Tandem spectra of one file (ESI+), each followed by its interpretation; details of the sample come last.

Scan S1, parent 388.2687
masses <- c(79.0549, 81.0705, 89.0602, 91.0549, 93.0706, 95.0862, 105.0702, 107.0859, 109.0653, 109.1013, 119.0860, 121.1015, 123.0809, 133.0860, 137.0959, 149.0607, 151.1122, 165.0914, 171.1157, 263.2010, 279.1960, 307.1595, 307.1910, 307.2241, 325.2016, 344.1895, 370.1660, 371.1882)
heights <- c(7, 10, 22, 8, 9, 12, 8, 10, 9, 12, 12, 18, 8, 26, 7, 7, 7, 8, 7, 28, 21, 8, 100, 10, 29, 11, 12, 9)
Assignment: Formula candidates: C20H38NO6+, score 0.75. Under C20H38NO6+: fragments: 325.2016 C18H29O5+, 307.1910 C18H27O4+, 279.1960 C17H27O3+, 263.2010 C17H27O2+, 165.0914 C10H13O2+, 151.1122 C10H15O+, 149.0607 C9H9O2+, 137.0959 C9H13O+, 123.0809 C8H11O+, 119.0860 C9H11+, 109.1013 C8H13+, 109.0653 C7H9O+, 107.0859 C8H11+, 105.0702 C8H9+, 95.0862 C7H11+, 93.0706 C7H9+, 91.0549 C7H7+, 89.0602 C4H9O2+, 81.0705 C6H9+, 79.0549 C6H7+. Elutes at 8.5 min.

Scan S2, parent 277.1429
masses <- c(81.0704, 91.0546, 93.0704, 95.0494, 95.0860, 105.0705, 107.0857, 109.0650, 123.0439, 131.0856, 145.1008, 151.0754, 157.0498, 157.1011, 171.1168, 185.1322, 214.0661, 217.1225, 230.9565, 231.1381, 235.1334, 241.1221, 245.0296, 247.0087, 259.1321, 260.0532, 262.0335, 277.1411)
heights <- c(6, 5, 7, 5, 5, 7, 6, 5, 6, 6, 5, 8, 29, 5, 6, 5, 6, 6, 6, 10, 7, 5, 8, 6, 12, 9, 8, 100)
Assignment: Mass differences fit H2O to 259.1321, C2H2O to 235.1334, CH2O2 to 231.1381, C2H4O2 to 217.1225. Fragments with one fitting formula: 171.1168 C13H15+, 157.1011 C12H13+, 157.0498 C7H9O4+, 123.0439 C7H7O2+, 109.0650 C7H9O+, 107.0857 C8H11+, 105.0705 C8H9+, 95.0860 C7H11+, 95.0494 C6H7O+, 93.0704 C7H9+, 91.0546 C7H7+, 81.0704 C6H9+. Elutes at 6.8 min.

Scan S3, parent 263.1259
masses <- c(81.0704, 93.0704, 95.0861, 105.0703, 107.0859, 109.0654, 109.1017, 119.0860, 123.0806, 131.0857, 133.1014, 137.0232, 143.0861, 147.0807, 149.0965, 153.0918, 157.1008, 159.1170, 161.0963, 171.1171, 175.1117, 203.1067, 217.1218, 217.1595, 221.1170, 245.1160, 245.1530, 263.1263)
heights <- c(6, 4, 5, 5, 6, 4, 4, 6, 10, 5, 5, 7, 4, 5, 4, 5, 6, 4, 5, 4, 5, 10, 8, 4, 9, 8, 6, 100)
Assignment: Tentative composition C13H20NaO4+. The call may need more than this one scan. Elutes at 6.9 min.
Fragment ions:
- 81.0704: C6H9+
- 93.0704: C7H9+
- 95.0861: C7H11+
- 105.0703: C8H9+
- 107.0859: C8H11+
- 109.0654: C7H9O+
- 109.1017: C8H13+
- 119.0860: C9H11+
- 123.0806: C8H11O+
- 137.0232: C7H5O3+
- 143.0861: C11H11+
- 147.0807: C10H11O+
- 149.0965: C10H13O+
- 153.0918: C9H13O2+
- 157.1008: C12H13+
- 159.1170: C12H15+
- 161.0963: C11H13O+
- 171.1171: C13H15+ (loss of H5NaO4)
- 175.1117: C12H15O+ (loss of CH5NaO3)
- 203.1067: C13H15O2+ (loss of H5NaO2)
- 221.1170: C13H17O3+ (loss of H3NaO)
- 245.1160: C13H18NaO3+ (loss of H2O)
- 263.1263: C13H20NaO4+ precursor

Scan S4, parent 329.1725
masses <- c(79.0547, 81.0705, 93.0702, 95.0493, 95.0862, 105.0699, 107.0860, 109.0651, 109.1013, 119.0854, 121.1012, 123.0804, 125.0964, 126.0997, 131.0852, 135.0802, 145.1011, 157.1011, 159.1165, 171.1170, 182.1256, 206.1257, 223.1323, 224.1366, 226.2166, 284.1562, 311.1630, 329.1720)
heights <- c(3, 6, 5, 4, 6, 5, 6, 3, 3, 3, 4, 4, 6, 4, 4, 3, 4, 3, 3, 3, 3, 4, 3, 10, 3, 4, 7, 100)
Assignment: Mass differences fit H2O to 311.1630. Fragments with one fitting formula: 171.1170 C13H15+, 159.1165 C12H15+, 157.1011 C12H13+, 125.0964 C8H13O+, 123.0804 C8H11O+, 119.0854 C9H11+, 109.1013 C8H13+, 109.0651 C7H9O+, 107.0860 C8H11+, 105.0699 C8H9+, 95.0862 C7H11+, 95.0493 C6H7O+, 93.0702 C7H9+, 81.0705 C6H9+, 79.0547 C6H7+. Elutes at 7.8 min.

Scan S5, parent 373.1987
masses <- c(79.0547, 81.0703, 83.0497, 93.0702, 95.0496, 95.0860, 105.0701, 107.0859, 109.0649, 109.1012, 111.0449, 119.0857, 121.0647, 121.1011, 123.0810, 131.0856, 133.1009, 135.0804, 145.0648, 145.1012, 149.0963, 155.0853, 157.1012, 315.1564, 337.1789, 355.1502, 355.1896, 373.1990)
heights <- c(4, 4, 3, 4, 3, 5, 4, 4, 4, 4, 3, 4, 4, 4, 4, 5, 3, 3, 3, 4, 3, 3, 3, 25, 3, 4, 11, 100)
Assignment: Tentative composition C20H30NaO5+. Elutes at 7.4 min.
Fragment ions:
- 79.0547: C6H7+
- 81.0703: C6H9+
- 83.0497: C5H7O+
- 93.0702: C7H9+
- 95.0496: C6H7O+
- 95.0860: C7H11+
- 105.0701: C8H9+
- 107.0859: C8H11+
- 109.0649: C7H9O+
- 109.1012: C8H13+
- 111.0449: C6H7O2+
- 119.0857: C9H11+
- 121.0647: C8H9O+
- 123.0810: C8H11O+
- 145.0648: C10H9O+
- 149.0963: C10H13O+
- 155.0853: C12H11+
- 157.1012: C12H13+
- 315.1564: C17H24NaO4+ (loss of C3H6O)
- 355.1896: C20H28NaO4+ (loss of H2O)
- 373.1990: C20H30NaO5+ precursor

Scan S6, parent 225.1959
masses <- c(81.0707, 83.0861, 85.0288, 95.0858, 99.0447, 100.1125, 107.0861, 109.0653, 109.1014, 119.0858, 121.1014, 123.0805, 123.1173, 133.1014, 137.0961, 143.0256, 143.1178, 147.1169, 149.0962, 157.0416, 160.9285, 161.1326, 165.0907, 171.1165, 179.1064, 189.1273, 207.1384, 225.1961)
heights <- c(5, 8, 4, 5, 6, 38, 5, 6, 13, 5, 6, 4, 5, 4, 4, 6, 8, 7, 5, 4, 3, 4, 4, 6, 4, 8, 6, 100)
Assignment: [M+H]+ of C13H24N2O; best candidate, uncertain: Dicyclohexylurea, O=C(NC1CCCCC1)NC1CCCCC1. Elutes at 8.4 min.
Fragment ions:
- 81.0707: C6H9+
- 83.0861: C6H11+
- 95.0858: C7H11+
- 100.1125: C6H14N+
- 107.0861: C8H11+
- 109.0653: C7H9O+
- 109.1014: C8H13+
- 119.0858: C9H11+
- 123.0805: C8H11O+
- 123.1173: C9H15+
- 137.0961: C9H13O+ (loss of C4H12N2)
- 143.1178: C7H15N2O+ (loss of C6H10)
- 147.1169: C11H15+ (loss of C2H10N2O)
- 161.1326: C12H17+ (loss of CH8N2O)
- 225.1961: C13H25N2O+ precursor
Candidates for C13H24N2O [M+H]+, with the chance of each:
- Dicyclohexylurea, O=C(NC1CCCCC1)NC1CCCCC1: 0.68
- something else: 0.32

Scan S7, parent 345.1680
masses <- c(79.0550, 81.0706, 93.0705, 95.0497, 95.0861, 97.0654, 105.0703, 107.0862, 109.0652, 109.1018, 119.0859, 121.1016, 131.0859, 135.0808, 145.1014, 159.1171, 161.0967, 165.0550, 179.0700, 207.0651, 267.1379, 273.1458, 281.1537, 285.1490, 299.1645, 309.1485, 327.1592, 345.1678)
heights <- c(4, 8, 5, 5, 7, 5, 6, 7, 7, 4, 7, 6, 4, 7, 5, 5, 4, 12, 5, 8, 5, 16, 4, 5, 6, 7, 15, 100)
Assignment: Tentative composition C18H26NaO5+. Elutes at 7.5 min.
Fragment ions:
- 79.0550: C6H7+
- 81.0706: C6H9+
- 93.0705: C7H9+
- 95.0497: C6H7O+
- 95.0861: C7H11+
- 97.0654: C6H9O+
- 105.0703: C8H9+
- 107.0862: C8H11+
- 109.0652: C7H9O+
- 109.1018: C8H13+
- 119.0859: C9H11+
- 159.1171: C12H15+
- 161.0967: C11H13O+
- 165.0550: C9H9O3+
- 179.0700: C10H11O3+
- 207.0651: C11H11O4+
- 267.1379: C18H19O2+ (loss of H7NaO3)
- 273.1458: C15H22NaO3+ (loss of C3H4O2)
- 285.1490: C18H21O3+ (loss of H5NaO2)
- 345.1678: C18H26NaO5+ precursor

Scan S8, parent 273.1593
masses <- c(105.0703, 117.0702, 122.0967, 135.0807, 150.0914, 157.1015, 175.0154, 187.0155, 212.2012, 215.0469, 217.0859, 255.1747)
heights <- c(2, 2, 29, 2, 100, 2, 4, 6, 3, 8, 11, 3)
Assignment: C16H21N2O2+; most likely C16H20N2O2 as [M+H]+. No structure assigned. Elutes at 7.3 min.
Fragment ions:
- 122.0967: C8H12N+
- 150.0914: C9H12NO+

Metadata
Source given for the study: environmental samples
Instrument: Q Exactive
Material: seawater dissolved organic matter
Method: IODA acquisition, positive mode
Project: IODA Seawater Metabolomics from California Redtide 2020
